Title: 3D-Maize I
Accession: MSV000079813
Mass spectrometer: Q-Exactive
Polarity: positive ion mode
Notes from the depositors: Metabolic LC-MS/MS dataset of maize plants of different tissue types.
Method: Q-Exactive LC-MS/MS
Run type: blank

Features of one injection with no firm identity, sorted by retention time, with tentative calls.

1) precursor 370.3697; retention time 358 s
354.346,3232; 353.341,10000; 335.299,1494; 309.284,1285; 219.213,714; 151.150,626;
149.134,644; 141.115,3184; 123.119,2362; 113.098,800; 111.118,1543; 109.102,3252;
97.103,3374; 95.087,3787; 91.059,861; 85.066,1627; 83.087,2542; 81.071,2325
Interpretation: Low-mass fragments fit 109.102 C8H13+.

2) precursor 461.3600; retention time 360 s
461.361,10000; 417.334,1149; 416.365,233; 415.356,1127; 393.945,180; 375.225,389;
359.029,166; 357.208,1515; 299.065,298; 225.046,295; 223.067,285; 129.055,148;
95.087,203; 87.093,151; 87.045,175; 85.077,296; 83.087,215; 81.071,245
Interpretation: Losses from the precursor: CH2O2 to 415.356. Low-mass fragments fit 95.087 C7H11+, 85.077 C4H9N2+, 81.071 C6H9+.

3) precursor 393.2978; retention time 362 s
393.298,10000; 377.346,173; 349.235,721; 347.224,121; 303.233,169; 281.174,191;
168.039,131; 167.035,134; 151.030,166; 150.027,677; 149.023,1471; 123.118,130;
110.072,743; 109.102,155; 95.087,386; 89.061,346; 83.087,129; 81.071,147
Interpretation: The ion is C22H42NaO4+. This ion alone may not settle the call.

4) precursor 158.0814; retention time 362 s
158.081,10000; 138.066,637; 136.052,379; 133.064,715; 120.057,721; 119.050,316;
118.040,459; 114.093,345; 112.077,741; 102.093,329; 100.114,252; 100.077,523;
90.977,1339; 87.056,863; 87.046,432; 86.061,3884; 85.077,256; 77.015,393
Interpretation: The ion is C7H12NO3+. Possibly formed in the source.

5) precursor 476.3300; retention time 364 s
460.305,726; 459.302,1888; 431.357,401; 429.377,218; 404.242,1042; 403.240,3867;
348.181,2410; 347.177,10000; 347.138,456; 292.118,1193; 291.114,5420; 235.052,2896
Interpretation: Tentative composition C28H47NO3P+. A better scan would help confirm this.

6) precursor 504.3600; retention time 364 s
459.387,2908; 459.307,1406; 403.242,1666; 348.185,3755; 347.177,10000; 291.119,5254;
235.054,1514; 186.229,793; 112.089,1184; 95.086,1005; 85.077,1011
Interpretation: Tentative composition C32H46N3O2+. A better scan would help confirm this. (p = 0.78).
Assigned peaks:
- 85.077 C4H9N2+
- 95.086 C7H11+
- 347.177 C22H23N2O2+
- 348.185 C22H24N2O2+•

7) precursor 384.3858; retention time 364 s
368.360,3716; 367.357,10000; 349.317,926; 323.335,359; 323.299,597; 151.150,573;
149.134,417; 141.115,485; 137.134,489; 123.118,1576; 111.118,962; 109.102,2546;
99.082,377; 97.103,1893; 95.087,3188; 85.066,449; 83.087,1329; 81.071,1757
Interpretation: Low-mass fragments fit 109.102 C8H13+, 81.071 C6H9+.

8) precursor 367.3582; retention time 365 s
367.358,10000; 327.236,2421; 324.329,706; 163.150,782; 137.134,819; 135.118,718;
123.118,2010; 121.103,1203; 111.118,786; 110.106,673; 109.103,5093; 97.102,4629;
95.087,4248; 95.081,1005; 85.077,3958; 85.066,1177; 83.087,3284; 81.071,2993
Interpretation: The ion is C24H47O2+. A better scan would help confirm this.
